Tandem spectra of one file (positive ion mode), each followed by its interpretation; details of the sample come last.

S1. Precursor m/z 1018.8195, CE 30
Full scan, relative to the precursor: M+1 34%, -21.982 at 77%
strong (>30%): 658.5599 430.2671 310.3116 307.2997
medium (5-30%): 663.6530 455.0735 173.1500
Tentative composition C61H113NO8P+. This scan alone may not settle the call. Retention time: 1207 s.

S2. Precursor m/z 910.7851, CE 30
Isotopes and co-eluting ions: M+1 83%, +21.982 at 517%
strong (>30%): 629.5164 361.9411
Tentative composition C58H104NO6+. This scan alone may not settle the call. Retention time: 1207 s.

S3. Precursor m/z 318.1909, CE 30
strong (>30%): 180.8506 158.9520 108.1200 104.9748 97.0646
Tentative composition C15H28NO6+. This scan alone may not settle the call. Some main peaks are unassigned, so the spectrum may be mixed. Retention time: 1207 s.

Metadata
Organism or sample type: Caenorhabditis elegans
Mass spectrometer: Thermo Orbitrap ID-X Tribrid
Method: positive mode lipidomics, C18
Material: whole worms (day 1 adults)
Medium: NGM plates with OP50, 51 mM NaCl
Genotype: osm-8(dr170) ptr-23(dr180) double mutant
Time: day 1 adult
Sample: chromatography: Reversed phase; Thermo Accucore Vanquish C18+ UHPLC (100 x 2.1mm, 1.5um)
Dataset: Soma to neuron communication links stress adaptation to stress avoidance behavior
